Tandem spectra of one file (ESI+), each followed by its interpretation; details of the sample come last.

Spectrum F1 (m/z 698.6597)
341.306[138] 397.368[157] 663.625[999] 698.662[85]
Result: Ion formula probably C43H88NO5+. RT 579 s.
Peaks:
- 341.306 = C21H41O3+
- 397.368 = C25H49O3+
- 663.625 = C43H83O4+ loss of H2O + NH3
- 698.662 = precursor

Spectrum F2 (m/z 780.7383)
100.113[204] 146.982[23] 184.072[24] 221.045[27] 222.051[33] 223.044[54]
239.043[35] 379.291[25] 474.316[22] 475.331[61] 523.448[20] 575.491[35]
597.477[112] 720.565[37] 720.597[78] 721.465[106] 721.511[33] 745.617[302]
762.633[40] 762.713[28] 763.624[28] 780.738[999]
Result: Ion formula probably C49H98NO5+. A better scan would help confirm this. RT 581 s.

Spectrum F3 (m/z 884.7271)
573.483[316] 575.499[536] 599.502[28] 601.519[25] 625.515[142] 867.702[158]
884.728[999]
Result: Ion formula probably C55H98NO7+. RT 577 s.
Peaks:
- 575.499 = C37H67O4+
- 599.502 = C39H67O4+
- 601.519 = C39H69O4+
- 625.515 = C41H69O4+
- 867.702 = C55H95O7+ loss of NH3
- 884.728 = precursor

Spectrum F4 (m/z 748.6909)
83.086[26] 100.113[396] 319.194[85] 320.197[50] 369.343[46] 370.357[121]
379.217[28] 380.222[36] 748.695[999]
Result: Ion formula probably C51H90NO2+. RT 648 s.
Peaks:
- 83.086 = C6H11+
- 748.695 = precursor

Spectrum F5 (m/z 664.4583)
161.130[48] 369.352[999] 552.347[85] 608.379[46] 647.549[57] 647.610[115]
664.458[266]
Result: Ion formula probably C34H66NO11+. The call may need more than this one scan. RT 647 s.

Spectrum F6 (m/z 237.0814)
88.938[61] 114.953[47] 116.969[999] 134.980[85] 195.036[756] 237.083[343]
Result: Probably not a sample metabolite as such: calcium adduct ion, CaC8H21O3S+. RT 578 s.

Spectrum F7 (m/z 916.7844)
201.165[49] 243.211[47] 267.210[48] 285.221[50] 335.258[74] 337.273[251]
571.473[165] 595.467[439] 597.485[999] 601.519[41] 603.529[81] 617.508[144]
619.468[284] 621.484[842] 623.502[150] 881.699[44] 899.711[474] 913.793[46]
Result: Ion formula probably C57H106NO7+. A better scan would help confirm this. RT 582 s.

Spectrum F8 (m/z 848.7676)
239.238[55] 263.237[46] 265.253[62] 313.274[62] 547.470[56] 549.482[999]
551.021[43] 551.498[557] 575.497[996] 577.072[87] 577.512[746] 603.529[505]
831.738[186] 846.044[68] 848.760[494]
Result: Ion formula probably C53H102NO6+. Another ion of the same compound would help confirm this. RT 624 s.

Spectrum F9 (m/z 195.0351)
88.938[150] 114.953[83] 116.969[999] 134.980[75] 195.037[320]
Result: Reads as inorganic or metal-containing ion. RT 578 s.

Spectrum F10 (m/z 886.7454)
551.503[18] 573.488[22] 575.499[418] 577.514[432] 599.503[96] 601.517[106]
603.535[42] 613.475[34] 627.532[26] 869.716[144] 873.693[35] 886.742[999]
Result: Ion formula C55H100NO7+; adduct and structure open. RT 592 s.

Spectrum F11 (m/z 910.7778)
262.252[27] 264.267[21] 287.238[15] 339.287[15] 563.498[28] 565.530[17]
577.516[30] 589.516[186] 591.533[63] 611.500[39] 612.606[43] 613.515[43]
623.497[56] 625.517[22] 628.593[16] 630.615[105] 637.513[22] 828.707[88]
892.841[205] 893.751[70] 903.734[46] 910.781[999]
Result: Ion formula C58H104NO6+; adduct and structure open. Class: Glycerolipids. A better scan would help confirm this. RT 622 s.
Peaks:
- 262.252 = C18H32N+
- 264.267 = C18H34N+
- 287.238 = C20H31O+
- 339.287 = C21H39O3+
- 565.530 = C40H69O+
- 577.516 = C37H69O4+
- 589.516 = C38H69O4+
- 591.533 = C38H71O4+
- 611.500 = C40H67O4+
- 612.606 = C42H78NO+
- 613.515 = C40H69O4+
- 625.517 = C41H69O4+
- 628.593 = C38H78NO5+
- 630.615 = C42H80NO2+
- 828.707 = C52H94NO6+ loss of C6H10
- 910.781 = precursor

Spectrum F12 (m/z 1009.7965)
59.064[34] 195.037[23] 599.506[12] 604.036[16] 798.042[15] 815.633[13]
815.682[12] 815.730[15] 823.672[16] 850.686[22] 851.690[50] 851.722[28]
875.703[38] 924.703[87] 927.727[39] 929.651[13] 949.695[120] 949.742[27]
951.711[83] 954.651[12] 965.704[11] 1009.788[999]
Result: Ion formula probably C65H105N2O6+. Another ion of the same compound would help confirm this. RT 600 s.
Peaks:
- 599.506 = C39H67O4+
- 815.633 = C52H83N2O5+
- 823.672 = C55H87N2O3+
- 924.703 = C60H94NO6+ loss of C5H11N
- 949.742 = C62H97N2O5+ loss of C3H8O
- 951.711 = C61H95N2O6+ loss of C4H10
- 1009.788 = precursor

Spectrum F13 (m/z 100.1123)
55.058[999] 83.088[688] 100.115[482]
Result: Ion formula C6H14N+; adduct and structure open. RT 578 s.

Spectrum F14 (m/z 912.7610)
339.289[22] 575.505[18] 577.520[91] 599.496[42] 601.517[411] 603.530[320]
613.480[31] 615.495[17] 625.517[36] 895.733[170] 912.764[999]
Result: Ion formula probably C57H102NO7+. RT 595 s.
Peaks:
- 339.289 = C21H39O3+
- 575.505 = C37H67O4+
- 577.520 = C37H69O4+
- 601.517 = C39H69O4+
- 613.480 = C39H65O5+
- 615.495 = C39H67O5+
- 625.517 = C41H69O4+
- 895.733 = C57H99O7+ loss of NH3
- 912.764 = precursor

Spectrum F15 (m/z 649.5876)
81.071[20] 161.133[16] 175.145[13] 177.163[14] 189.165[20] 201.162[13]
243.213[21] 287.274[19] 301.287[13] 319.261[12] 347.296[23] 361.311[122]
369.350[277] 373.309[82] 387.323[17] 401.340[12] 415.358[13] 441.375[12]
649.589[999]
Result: Tentatively the lipid CE 18:2 (C45H76O2, [M+H]+). RT 647 s.
Peaks:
- 81.071 = C6H9+
- 161.133 = C12H17+
- 177.163 = C13H21+
- 189.165 = C14H21+
- 201.162 = C15H21+
- 287.274 = C21H35+
- 301.287 = C22H37+
- 319.261 = C21H35O2+
- 347.296 = C23H39O2+
- 361.311 = C24H41O2+
- 369.350 = C27H45+
- 373.309 = C25H41O2+
- 401.340 = C27H45O2+
- 415.358 = C28H47O2+
- 441.375 = C30H49O2+
- 649.589 = precursor

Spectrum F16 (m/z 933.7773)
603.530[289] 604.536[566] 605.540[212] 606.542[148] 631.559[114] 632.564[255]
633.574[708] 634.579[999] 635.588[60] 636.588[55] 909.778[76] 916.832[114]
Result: Ion formula probably C61H105O6+. A better scan would help confirm this. RT 653 s.

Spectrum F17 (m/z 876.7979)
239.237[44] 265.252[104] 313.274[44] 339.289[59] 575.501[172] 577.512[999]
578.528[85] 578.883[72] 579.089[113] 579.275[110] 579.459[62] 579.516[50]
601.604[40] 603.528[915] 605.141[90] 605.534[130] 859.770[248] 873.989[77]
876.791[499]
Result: Ion formula C55H106NO6+; adduct and structure open. RT 637 s.
Peaks:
- 239.237 = C16H31O+
- 265.252 = C18H33O+
- 313.274 = C19H37O3+
- 339.289 = C21H39O3+
- 575.501 = C37H67O4+
- 579.459 = C35H63O6+
- 859.770 = C55H103O6+ loss of NH3

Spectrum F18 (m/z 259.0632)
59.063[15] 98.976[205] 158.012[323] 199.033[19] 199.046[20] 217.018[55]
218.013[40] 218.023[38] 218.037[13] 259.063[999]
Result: Probably not a sample metabolite as such: iron adduct ion, FeC13H17NO+. RT 578 s.

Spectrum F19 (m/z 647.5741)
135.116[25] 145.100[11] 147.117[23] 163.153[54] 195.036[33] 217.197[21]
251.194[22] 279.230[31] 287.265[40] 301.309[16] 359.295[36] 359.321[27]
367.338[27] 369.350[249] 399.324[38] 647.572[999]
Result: Ion C45H75O2+, likely [M+H]+ of C45H74O2; structure open. Class: Steroids and steroid derivatives. RT 637 s.
Peaks:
- 135.116 = C10H15+
- 145.100 = C11H13+
- 147.117 = C11H15+
- 217.197 = C16H25+
- 279.230 = C18H31O2+
- 301.309 = C19H41O2+
- 359.295 = C24H39O2+
- 367.338 = C27H43+
- 369.350 = C27H45+
- 399.324 = C27H43O2+
- 647.572 = precursor

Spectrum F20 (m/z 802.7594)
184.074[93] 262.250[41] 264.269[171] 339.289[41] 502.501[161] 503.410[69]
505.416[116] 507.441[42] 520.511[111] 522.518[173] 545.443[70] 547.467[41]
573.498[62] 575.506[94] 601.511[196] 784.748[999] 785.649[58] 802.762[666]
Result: Ion formula probably C52H100NO4+. A better scan would help confirm this. RT 584 s.

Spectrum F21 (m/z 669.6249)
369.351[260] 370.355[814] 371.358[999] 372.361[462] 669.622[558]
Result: Ranked ion formulas (unconfirmed): C44H81N2O2+ (88% of fragment height). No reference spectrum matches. RT 648 s.

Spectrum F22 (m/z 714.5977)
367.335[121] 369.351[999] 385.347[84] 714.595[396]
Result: Ranked ion formulas (unconfirmed): C45H80NO5+ (97% of fragment height). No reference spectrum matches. RT 606 s.

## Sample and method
Organism: Homo sapiens
Study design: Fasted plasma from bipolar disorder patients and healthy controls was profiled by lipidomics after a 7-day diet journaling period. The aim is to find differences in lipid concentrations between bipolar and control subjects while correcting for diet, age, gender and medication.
Method: positive mode QTOF
Clinical group: healthy control
Material: fasted plasma
Title: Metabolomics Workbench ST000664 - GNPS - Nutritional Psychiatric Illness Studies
